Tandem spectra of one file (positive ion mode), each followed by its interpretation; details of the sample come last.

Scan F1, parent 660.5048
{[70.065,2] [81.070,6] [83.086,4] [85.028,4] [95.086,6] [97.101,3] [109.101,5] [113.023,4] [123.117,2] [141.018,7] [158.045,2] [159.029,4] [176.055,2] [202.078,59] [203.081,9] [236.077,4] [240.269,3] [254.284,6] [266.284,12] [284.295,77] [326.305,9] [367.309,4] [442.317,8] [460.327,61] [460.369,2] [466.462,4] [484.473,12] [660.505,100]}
C36H70NO9+; most likely C36H69NO9 as [M+H]+. No structure assigned. Retention 10.9 min.
Assigned peaks: m/z 660.505 precursor; m/z 484.473 C30H62NO3+; m/z 466.462 C30H60NO2+; m/z 460.327 C24H46NO7+; m/z 442.317 C24H44NO6+; m/z 326.305 C20H40NO2+; m/z 284.295 C18H38NO+; m/z 266.284 C18H36N+; m/z 254.284 C17H36N+; m/z 236.077 C8H14NO7+; m/z 159.029 C6H7O5+; m/z 141.018 C6H5O4+; m/z 113.023 C5H5O3+; m/z 109.101 C8H13+; m/z 97.101 C7H13+; m/z 95.086 C7H11+; m/z 85.028 C4H5O2+; m/z 83.086 C6H11+; m/z 81.070 C6H9+

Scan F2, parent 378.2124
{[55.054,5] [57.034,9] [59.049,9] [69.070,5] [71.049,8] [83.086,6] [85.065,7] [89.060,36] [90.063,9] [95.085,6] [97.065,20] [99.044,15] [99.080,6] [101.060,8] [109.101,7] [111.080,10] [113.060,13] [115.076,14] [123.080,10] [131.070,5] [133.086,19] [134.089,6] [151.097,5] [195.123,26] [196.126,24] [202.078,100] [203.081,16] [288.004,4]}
Ion formula probably C17H32NO8+. This spectrum alone may not be enough to confirm it. Retention 10.9 min.
Assigned peaks: m/z 195.123 C8H19O5+; m/z 151.097 C6H15O4+; m/z 133.086 C6H13O3+; m/z 131.070 C6H11O3+; m/z 123.080 C8H11O+; m/z 115.076 C6H11O2+; m/z 113.060 C6H9O2+; m/z 111.080 C7H11O+; m/z 109.101 C8H13+; m/z 101.060 C5H9O2+; m/z 99.080 C6H11O+; m/z 99.044 C5H7O2+; m/z 97.065 C6H9O+; m/z 95.085 C7H11+; m/z 89.060 C4H9O2+; m/z 85.065 C5H9O+; m/z 83.086 C6H11+; m/z 71.049 C4H7O+; m/z 69.070 C5H9+; m/z 59.049 C3H7O+; m/z 57.034 C3H5O+; m/z 55.054 C4H7+

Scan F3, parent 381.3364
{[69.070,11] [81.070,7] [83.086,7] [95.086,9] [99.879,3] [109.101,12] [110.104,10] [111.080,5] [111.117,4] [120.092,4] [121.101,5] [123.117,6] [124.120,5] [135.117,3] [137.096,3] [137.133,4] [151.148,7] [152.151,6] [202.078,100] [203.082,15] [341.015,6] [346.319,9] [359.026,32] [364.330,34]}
The ion is C24H45O3+. This scan alone may not settle the call. Retention 11.1 min.

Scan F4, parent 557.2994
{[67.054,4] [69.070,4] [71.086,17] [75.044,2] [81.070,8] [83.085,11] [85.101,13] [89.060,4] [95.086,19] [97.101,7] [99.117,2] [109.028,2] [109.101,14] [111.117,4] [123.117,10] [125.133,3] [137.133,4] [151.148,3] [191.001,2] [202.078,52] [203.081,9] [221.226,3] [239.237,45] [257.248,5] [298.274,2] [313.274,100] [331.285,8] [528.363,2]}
A weak lead: SQMG 16:0, C25H48O11S, [M+H]+. Retention 11.1 min.
Assigned peaks: m/z 331.285 C19H39O4+; m/z 313.274 C19H37O3+; m/z 257.248 C16H33O2+; m/z 239.237 C16H31O+; m/z 137.133 C10H17+; m/z 123.117 C9H15+; m/z 109.101 C8H13+; m/z 97.101 C7H13+; m/z 95.086 C7H11+; m/z 85.101 C6H13+; m/z 83.085 C6H11+; m/z 81.070 C6H9+; m/z 71.086 C5H11+; m/z 69.070 C5H9+; m/z 67.054 C5H7+

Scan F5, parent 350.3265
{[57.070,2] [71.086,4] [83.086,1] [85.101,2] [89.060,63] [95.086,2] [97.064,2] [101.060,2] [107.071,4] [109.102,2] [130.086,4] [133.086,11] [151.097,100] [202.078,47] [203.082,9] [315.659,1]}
[M+NH4]+ of C19H40O4; a weak lead is 2-[2-(2-tridecoxyethoxy)ethoxy]ethanol, CCCCCCCCCCCCCOCCOCCOCCO or something close to it. Retention 10.9 min.
Candidates for C19H40O4 [M+NH4]+, with the chance of each: 2-[2-(2-tridecoxyethoxy)ethoxy]ethanol, CCCCCCCCCCCCCOCCOCCOCCO (0.38); 2-[2-(2-tridecan-2-yloxyethoxy)ethoxy]ethanol, CCCCCCCCCCCC(C)OCCOCCOCCO (0.05); 2-[2-(2-tridecan-6-yloxyethoxy)ethoxy]ethanol, CCCCCCCC(CCCCC)OCCOCCOCCO (0.04); something else (0.53)
Assigned peaks: m/z 151.097 C6H15O4+; m/z 71.086 C5H11+

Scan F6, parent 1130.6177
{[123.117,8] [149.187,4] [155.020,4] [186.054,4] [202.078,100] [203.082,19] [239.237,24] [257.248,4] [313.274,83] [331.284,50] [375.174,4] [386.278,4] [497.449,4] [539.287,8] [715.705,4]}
A weak lead: SQMG 16:0, C25H48O11S, [2M+NH4]+. This ion alone may not settle the call. Retention 11.0 min.
Assigned peaks: m/z 331.284 C19H39O4+; m/z 313.274 C19H37O3+; m/z 257.248 C16H33O2+; m/z 239.237 C16H31O+; m/z 123.117 C9H15+

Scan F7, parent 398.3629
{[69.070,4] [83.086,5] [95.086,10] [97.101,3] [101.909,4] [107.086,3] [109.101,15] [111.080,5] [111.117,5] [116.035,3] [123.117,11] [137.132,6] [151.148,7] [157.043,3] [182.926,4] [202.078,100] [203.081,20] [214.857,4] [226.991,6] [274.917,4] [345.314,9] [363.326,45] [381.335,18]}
C24H48NO3+; most likely C24H44O3 as [M+NH4]+. No structure assigned. Retention 11.1 min.

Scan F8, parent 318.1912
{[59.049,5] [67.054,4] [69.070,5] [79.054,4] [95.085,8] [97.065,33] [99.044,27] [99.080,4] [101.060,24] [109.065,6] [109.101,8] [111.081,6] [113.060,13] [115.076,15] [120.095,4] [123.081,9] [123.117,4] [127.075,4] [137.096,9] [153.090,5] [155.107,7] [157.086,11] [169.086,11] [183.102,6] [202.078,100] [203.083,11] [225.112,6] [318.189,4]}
Ion formula probably C15H28NO6+. This spectrum alone may not be enough to confirm it. Retention 10.9 min.
Assigned peaks: m/z 318.189 precursor; m/z 225.112 C12H17O4+; m/z 183.102 C10H15O3+; m/z 169.086 C9H13O3+; m/z 157.086 C8H13O3+; m/z 155.107 C9H15O2+; m/z 153.090 C9H13O2+; m/z 137.096 C9H13O+; m/z 123.081 C8H11O+; m/z 115.076 C6H11O2+; m/z 113.060 C6H9O2+; m/z 111.081 C7H11O+; m/z 109.101 C8H13+; m/z 109.065 C7H9O+; m/z 101.060 C5H9O2+; m/z 99.080 C6H11O+; m/z 99.044 C5H7O2+; m/z 97.065 C6H9O+; m/z 95.085 C7H11+; m/z 69.070 C5H9+; m/z 67.054 C5H7+; m/z 59.049 C3H7O+

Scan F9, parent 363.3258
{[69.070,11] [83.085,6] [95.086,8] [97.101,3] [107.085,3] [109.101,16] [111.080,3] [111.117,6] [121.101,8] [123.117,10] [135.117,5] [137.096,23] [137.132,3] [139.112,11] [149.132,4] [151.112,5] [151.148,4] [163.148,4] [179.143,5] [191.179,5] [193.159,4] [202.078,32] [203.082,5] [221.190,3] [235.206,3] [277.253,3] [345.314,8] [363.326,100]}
Ion formula probably C24H43O2+. Retention 11.1 min.
Assigned peaks: m/z 363.326 precursor; m/z 345.314 C24H41O+; m/z 277.253 C19H33O+; m/z 235.206 C16H27O+; m/z 221.190 C15H25O+; m/z 193.159 C13H21O+; m/z 191.179 C14H23+; m/z 179.143 C12H19O+; m/z 163.148 C12H19+; m/z 151.148 C11H19+; m/z 151.112 C10H15O+; m/z 149.132 C11H17+; m/z 139.112 C9H15O+; m/z 137.132 C10H17+; m/z 137.096 C9H13O+; m/z 135.117 C10H15+; m/z 123.117 C9H15+; m/z 121.101 C9H13+; m/z 111.117 C8H15+; m/z 111.080 C7H11O+; m/z 109.101 C8H13+; m/z 107.085 C8H11+; m/z 97.101 C7H13+; m/z 95.086 C7H11+; m/z 83.085 C6H11+; m/z 69.070 C5H9+

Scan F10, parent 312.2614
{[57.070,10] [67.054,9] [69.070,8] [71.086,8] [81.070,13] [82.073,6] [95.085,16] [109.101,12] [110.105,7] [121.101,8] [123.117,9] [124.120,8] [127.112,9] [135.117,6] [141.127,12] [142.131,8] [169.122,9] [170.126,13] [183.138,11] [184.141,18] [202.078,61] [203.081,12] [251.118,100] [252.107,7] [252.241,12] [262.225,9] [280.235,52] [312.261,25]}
The ion is C19H35O3+. What was isolated is the M+1 isotope of that ion. Retention 11.0 min.

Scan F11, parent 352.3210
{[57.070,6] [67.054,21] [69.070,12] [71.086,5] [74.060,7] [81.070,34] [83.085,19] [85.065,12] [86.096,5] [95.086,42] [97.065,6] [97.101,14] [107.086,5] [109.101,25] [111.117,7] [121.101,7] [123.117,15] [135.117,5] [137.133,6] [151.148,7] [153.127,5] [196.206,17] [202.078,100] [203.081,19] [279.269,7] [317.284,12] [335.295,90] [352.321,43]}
Ion formula probably C22H42NO2+. Retention 10.9 min.
Assigned peaks: m/z 352.321 precursor; m/z 335.295 C22H39O2+; m/z 317.284 C22H37O+; m/z 279.269 C19H35O+; m/z 196.206 C13H26N+; m/z 153.127 C10H17O+; m/z 151.148 C11H19+; m/z 137.133 C10H17+; m/z 135.117 C10H15+; m/z 123.117 C9H15+; m/z 121.101 C9H13+; m/z 111.117 C8H15+; m/z 109.101 C8H13+; m/z 107.086 C8H11+; m/z 97.101 C7H13+; m/z 97.065 C6H9O+; m/z 95.086 C7H11+; m/z 85.065 C5H9O+; m/z 83.085 C6H11+; m/z 81.070 C6H9+; m/z 71.086 C5H11+; m/z 69.070 C5H9+; m/z 67.054 C5H7+; m/z 57.070 C4H9+

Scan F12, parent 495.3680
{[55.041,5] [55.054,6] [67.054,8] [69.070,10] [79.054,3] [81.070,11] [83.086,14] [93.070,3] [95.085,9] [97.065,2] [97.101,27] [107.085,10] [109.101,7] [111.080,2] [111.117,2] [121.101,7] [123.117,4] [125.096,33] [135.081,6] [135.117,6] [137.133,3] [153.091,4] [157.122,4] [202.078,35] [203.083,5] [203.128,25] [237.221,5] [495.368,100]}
Ion formula probably C29H51O6+. Retention 11.0 min.
Assigned peaks: m/z 495.368 precursor; m/z 237.221 C16H29O+; m/z 203.128 C10H19O4+; m/z 157.122 C9H17O2+; m/z 153.091 C9H13O2+; m/z 137.133 C10H17+; m/z 135.117 C10H15+; m/z 135.081 C9H11O+; m/z 125.096 C8H13O+; m/z 123.117 C9H15+; m/z 121.101 C9H13+; m/z 111.117 C8H15+; m/z 111.080 C7H11O+; m/z 109.101 C8H13+; m/z 107.085 C8H11+; m/z 97.101 C7H13+; m/z 97.065 C6H9O+; m/z 95.085 C7H11+; m/z 93.070 C7H9+; m/z 83.086 C6H11+; m/z 81.070 C6H9+; m/z 79.054 C6H7+; m/z 69.070 C5H9+; m/z 67.054 C5H7+; m/z 55.054 C4H7+

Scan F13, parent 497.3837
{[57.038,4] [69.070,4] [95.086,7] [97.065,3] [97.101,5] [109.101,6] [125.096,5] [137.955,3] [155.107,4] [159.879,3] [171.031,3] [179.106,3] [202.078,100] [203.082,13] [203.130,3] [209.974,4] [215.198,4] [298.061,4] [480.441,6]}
Small ions: 125.096 C8H13O+, 109.101 C8H13+, 97.101 C7H13+, 95.086 C7H11+. Formula: undetermined. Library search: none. Retention 11.0 min.

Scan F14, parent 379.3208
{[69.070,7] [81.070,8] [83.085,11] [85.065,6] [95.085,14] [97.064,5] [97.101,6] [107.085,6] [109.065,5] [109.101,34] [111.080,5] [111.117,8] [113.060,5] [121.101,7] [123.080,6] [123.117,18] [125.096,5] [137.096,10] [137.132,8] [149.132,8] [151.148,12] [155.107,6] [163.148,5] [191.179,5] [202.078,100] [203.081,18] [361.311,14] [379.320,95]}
The ion is C24H43O3+. Retention 11.0 min.

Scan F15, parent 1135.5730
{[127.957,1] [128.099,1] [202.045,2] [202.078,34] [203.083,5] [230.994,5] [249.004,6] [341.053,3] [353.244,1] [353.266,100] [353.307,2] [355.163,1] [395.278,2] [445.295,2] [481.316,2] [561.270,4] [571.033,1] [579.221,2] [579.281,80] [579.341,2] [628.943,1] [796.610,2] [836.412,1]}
A weak lead: SQMG 16:0, C25H48O11S, [2M+Na]+. This ion alone may not settle the call. Retention 11.0 min.
Assigned peaks: m/z 353.266 C19H38NaO4+

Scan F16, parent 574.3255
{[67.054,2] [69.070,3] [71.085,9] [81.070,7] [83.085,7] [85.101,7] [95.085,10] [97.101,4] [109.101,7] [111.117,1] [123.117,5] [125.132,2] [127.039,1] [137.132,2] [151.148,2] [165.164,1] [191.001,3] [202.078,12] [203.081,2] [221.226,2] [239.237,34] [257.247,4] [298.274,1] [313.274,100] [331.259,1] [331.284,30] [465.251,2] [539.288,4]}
A weak lead: SQMG 16:0, C25H48O11S, [M+NH4]+. Retention 10.9 min.
Assigned peaks: m/z 331.284 C19H39O4+; m/z 313.274 C19H37O3+; m/z 257.247 C16H33O2+; m/z 239.237 C16H31O+; m/z 123.117 C9H15+; m/z 109.101 C8H13+; m/z 97.101 C7H13+; m/z 95.085 C7H11+; m/z 85.101 C6H13+; m/z 83.085 C6H11+; m/z 81.070 C6H9+; m/z 71.085 C5H11+

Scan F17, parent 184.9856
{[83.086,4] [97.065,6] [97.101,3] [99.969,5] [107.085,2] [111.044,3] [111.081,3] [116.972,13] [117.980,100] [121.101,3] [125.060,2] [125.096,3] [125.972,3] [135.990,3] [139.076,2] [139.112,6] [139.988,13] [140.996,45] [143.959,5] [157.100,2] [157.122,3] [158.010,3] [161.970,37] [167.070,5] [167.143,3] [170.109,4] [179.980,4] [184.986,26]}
Reads as inorganic or metal-containing ion. Retention 11.0 min.

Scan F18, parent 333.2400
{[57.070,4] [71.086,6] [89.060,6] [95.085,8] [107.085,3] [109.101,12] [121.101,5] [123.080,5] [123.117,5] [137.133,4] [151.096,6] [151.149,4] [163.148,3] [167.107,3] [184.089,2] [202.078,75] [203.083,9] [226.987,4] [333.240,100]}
The ion is C19H34NaO3+. This ion alone may not settle the call. Retention 11.1 min.

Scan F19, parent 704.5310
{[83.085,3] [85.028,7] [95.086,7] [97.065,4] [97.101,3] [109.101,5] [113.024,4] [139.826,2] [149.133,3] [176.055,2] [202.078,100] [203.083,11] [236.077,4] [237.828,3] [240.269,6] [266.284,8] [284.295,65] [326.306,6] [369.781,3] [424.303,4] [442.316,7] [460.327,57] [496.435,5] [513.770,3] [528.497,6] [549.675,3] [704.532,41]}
[M+H]+ of C38H73NO10; a weak lead is Alpha-Galactouronosylceramide II, CCCCCCCCCCCCCCCC(O)C(COC1OC(C(=O)O)C(O)C(O)C1O)NC(=O)C(O)CCCCCCCCCCCC or something close to it. Retention 11.0 min.
Candidates for C38H73NO10 [M+H]+, with the chance of each: Alpha-Galactouronosylceramide II, CCCCCCCCCCCCCCCC(O)C(COC1OC(C(=O)O)C(O)C(O)C1O)NC(=O)C(O)CCCCCCCCCCCC (0.52); something else (0.48)
Assigned peaks: m/z 704.532 precursor; m/z 496.435 C30H58NO4+; m/z 460.327 C24H46NO7+; m/z 442.316 C24H44NO6+; m/z 326.306 C20H40NO2+; m/z 284.295 C18H38NO+; m/z 266.284 C18H36N+; m/z 240.269 C16H34N+; m/z 109.101 C8H13+; m/z 95.086 C7H11+; m/z 85.028 C4H5O2+

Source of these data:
Listed for the study as a whole: Synechococcus, environmental samples
Acquired on: Orbitrap Exploris 480
Study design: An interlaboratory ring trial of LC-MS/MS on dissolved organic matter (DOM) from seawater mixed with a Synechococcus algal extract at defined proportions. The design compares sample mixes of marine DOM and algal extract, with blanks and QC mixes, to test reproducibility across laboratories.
Material: algal extract only
Method: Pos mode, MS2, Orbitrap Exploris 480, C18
Title: DOM Interlab Ring Trial LCMS - Lab 26
Repository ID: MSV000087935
